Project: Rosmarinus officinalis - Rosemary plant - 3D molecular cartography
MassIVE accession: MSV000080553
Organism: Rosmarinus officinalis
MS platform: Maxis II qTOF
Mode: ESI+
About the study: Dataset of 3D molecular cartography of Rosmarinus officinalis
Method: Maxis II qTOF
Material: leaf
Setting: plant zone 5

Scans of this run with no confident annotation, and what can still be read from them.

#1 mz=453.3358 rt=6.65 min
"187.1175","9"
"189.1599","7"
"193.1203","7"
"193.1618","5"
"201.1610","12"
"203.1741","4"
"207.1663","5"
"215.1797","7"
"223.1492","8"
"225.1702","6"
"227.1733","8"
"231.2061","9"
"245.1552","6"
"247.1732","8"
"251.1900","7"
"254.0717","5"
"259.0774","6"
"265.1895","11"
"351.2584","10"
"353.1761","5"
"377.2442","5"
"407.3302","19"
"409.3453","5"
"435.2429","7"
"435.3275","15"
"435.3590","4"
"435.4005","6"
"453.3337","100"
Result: Ion formula probably C30H45O3+.

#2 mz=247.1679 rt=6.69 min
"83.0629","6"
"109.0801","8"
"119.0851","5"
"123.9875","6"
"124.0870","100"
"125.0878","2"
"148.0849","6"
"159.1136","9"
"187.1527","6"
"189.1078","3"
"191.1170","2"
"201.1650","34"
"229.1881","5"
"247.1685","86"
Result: Ion formula probably C16H23O2+. A better scan would help confirm this.

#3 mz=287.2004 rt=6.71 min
"117.0557","6"
"123.0442","2"
"143.0508","3"
"149.0568","7"
"163.0726","4"
"165.0869","2"
"171.0842","3"
"173.0949","3"
"175.0726","3"
"179.1042","3"
"185.0890","2"
"188.0788","3"
"189.0874","4"
"191.1064","100" <C12H15O2+ (C7H12 lost)>
"202.0960","2"
"203.1111","4"
"205.1214","70" <C13H17O2+ (C6H10 lost)>
"216.1199","3"
"217.1222","65" <C14H17O2+ (C5H10 lost)>
"217.1616","5"
"219.1259","2"
"227.1405","2"
"231.1399","14"
"245.1606","8"
"257.0050","2"
"269.1890","3"
"269.3040","3"
"287.2016","100" <precursor>
Result: Ion formula C19H27O2+; adduct and structure open. A better scan would help confirm this.

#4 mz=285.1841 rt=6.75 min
"95.0923","2"
"121.9703","2"
"157.0988","2"
"161.0571","3"
"175.1157","2"
"179.1067","2" <C11H15O2+>
"181.0664","2"
"182.0747","2"
"185.0954","3" <C13H13O+>
"187.0796","2"
"191.1057","14" <C12H15O2+ (C7H10 lost)>
"197.0910","2"
"201.0936","3"
"203.1109","2"
"205.1211","5" <C13H17O2+ (C6H8 lost)>
"209.0966","2"
"215.1106","4"
"217.1174","2"
"223.1164","2"
"227.1031","6"
"228.1150","2" <C15H16O2+•>
"229.1223","14" <C15H17O2+ (C4H8 lost)>
"239.1782","2" <C18H23+ (CH2O2 lost)>
"242.1285","5" <C16H18O2+•>
"243.1375","15" <C16H19O2+ (C3H6 lost)>
"256.1563","2"
"262.7894","1"
"285.1843","100" <precursor>
Result: Ion formula C19H25O2+; adduct and structure open. A better scan would help confirm this.

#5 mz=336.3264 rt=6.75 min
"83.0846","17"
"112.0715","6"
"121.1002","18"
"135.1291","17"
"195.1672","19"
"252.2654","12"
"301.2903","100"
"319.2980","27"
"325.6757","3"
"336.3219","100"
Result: Losses from the precursor: H2O + NH3 to 301.2903. Low-mass fragments fit 121.1002 C9H13+, 83.0846 C6H11+.

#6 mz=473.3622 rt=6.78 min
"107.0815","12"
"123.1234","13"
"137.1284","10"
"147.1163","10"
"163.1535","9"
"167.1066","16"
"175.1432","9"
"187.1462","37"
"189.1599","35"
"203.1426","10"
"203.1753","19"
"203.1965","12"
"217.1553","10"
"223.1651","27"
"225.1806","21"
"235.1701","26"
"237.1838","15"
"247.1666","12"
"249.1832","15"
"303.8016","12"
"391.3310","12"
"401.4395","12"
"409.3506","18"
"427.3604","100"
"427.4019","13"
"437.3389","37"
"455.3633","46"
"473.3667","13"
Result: Ion formula C30H49O4+; adduct and structure open. Much of the strong signal is not assigned to this ion.

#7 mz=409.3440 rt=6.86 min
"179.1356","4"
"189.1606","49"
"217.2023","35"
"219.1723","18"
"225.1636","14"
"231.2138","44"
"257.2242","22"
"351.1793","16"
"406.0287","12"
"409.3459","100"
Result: Ion formula probably C29H45O+. A better scan would help confirm this.

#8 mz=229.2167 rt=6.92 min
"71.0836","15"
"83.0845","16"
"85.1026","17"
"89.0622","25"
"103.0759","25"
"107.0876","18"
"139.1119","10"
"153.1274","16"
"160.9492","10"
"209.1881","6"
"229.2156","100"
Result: Likely formula C14H28O2 ([M+H]+, ion C14H29O2+).

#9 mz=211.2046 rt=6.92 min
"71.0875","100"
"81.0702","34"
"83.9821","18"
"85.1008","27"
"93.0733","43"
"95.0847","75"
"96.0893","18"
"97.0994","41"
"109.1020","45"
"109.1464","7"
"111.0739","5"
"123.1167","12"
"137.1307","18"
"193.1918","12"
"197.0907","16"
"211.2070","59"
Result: Low-mass fragments fit 123.1167 C9H15+, 95.0847 C7H11+, 85.1008 C6H13+, 81.0702 C6H9+.

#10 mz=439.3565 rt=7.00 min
"95.0849","15" <C7H11+>
"109.0999","9"
"123.1160","21" <C9H15+>
"137.1325","42" <C10H17+>
"147.1171","4" <C11H15+>
"151.1497","6"
"159.1176","3"
"179.1788","18" <C13H23+>
"185.1300","6"
"187.1497","5"
"191.1825","6"
"199.1438","4"
"201.1660","4"
"203.1781","3" <C15H23+>
"205.1286","3"
"213.1608","9"
"215.1818","8"
"241.1890","3"
"243.2091","3" <C18H27+>
"245.1510","4"
"255.2125","3"
"259.1667","12"
"261.1812","4"
"269.2301","7"
"287.1995","5" <C19H27O2+>
"393.3493","24" <C29H45+ (CH2O2 lost)>
"421.3444","6" <C30H45O+ (H2O lost)>
"439.3573","100" <precursor>
Result: Ion formula C30H47O2+; adduct and structure open. A better scan would help confirm this.
Ranked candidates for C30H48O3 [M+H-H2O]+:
  Dulcioic acid, CC1C(C(=O)O)CCC2(C)CCC3(C)C(=CCC4C5(C)CCC(O)C(C)(C)C5CCC43C)C12, p=7%
  Ursolic acid (Malol), CC1CC(C(=O)O)C2CCC3(C)C(=CCC4C5(C)CCC(O)C(C)(C)C5CCC43C)C2C1C, p=6%
  Maprounic acid b805169k075, CC1CCC2(C)CCC3(C)C(=CCC4C5(C)CCC(O)C(C)(C)C5CCC43C)C2C1C(=O)O, p=6%
  CC1CCC2(C(=O)O)CCC3(C)C(=CCC4C5(C)CC(O)CC(C)(C)C5CCC43C)C2C1C, p=5%
  none of these, p=76%

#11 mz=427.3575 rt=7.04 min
"107.0858","7" <C8H11+>
"125.1012","3"
"130.0998","2"
"133.1032","3"
"159.1162","5" <C12H15+>
"173.1252","6"
"187.1447","3"
"189.1571","3"
"199.8610","4"
"201.1671","2"
"205.1573","19" <C14H21O+>
"207.1736","16" <C14H23O+>
"209.0418","4"
"211.7697","2"
"215.1797","3" <C16H23+>
"233.1903","3" <C16H25O+>
"255.2105","2" <C19H27+>
"295.2422","3" <C22H31+>
"321.2709","3"
"406.0497","4"
"409.3406","9"
"409.4096","3"
"427.3548","100" <precursor>
Result: Ion formula probably C29H47O2+.
Ranked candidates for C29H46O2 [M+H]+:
  CC(=O)C1CCC2(C)CCC3(C)C(CCC4C5(C)CCC(=O)C(C)(C)C5CCC43C)C12, p=8%
  CC(C)C(=O)CCC(C)C1CCC2C3CC=C4C(C)(C)C(=O)CCC4(C)C3CCC12C, p=8%
  CC(C)=CCCC(C)C1(O)CCC2C3CC=C4C(C)(C)C(=O)CCC4(C)C3CCC21C, p=3%
  none of these, p=81%

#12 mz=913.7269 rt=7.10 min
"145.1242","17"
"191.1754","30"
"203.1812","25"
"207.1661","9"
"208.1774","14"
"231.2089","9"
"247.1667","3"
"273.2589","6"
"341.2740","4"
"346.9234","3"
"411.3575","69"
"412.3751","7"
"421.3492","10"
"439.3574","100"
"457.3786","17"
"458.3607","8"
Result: Ion formula probably C60H97O6+.

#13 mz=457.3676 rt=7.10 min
"107.0853","2"
"109.0980","3"
"119.0859","3"
"121.1002","5" <C9H13+>
"149.1333","4"
"163.1473","10" <C12H19+>
"177.1630","5" <C13H21+>
"187.1445","2"
"189.1610","14"
"191.1782","6" <C14H23+>
"203.1786","8" <C15H23+>
"207.1713","5"
"215.1807","3"
"217.1894","4"
"219.2109","3"
"229.1910","4"
"231.2174","3"
"233.1779","2"
"297.2525","5"
"380.3236","3"
"393.3513","4"
"410.7981","3"
"411.3593","100" <C29H47O+ (CH2O2 lost)>
"411.4066","9"
"411.4189","8"
"412.3712","3"
"439.3510","25"
"457.3640","13" <precursor>
Result: Ion formula C30H49O3+; adduct and structure open. A better scan would help confirm this.
Ranked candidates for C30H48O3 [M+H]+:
  Betulinic Acid, C=C(C)C1CCC2(C(=O)O)CCC3(C)C(CCC4C5(C)CCC(O)C(C)(C)C5CCC43C)C12, p=13%
  Ursolic acid, CC1CCC2(C(=O)O)CCC3(C)C(=CCC4C5(C)CCC(O)C(C)(C)C5CCC43C)C2C1C, p=3%
  none of these, p=84%

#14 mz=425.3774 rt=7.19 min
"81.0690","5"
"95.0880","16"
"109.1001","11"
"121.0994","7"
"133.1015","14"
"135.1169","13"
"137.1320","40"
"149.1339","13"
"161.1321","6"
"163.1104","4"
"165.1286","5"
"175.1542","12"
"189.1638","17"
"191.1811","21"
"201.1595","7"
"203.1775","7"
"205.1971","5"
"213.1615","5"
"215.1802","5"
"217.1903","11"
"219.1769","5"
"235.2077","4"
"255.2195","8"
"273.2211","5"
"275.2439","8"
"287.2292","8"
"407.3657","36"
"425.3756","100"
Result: Ion formula C30H49O+; adduct and structure open.

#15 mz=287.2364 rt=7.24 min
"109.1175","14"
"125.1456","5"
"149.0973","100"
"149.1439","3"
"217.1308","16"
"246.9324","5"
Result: Ion formula probably C20H31O+.

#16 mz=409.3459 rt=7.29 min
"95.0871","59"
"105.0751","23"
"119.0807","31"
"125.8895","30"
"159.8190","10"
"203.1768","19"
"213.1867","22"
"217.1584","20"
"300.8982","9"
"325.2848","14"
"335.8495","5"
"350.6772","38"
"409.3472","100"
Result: Ion formula probably C29H45O+. May be an in-source fragment. Much of the strong signal is not assigned to this ion.

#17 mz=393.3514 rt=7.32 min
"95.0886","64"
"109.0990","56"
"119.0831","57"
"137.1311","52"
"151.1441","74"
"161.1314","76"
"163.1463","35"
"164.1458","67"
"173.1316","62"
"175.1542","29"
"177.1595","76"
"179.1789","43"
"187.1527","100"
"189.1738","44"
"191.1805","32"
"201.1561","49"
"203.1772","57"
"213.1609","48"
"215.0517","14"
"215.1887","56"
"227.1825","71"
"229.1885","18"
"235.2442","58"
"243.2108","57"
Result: Low-mass fragments fit 173.1316 C13H17+, 161.1314 C12H17+.

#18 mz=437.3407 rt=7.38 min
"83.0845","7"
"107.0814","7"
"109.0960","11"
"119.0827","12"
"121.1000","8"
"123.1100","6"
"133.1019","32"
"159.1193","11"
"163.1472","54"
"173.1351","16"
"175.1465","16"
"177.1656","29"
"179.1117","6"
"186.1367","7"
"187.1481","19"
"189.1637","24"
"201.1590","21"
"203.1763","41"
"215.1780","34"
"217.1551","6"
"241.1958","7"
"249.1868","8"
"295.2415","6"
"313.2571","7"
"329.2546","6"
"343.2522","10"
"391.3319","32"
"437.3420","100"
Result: Ion formula C30H45O2+; adduct and structure open. A better scan would help confirm this.

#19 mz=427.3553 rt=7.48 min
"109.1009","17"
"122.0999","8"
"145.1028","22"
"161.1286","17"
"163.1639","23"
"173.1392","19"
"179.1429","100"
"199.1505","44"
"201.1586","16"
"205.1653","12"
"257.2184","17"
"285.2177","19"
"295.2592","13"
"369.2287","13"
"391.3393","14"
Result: Low-mass fragments fit 173.1392 C7H17N4O+, 109.1009 C8H13+.
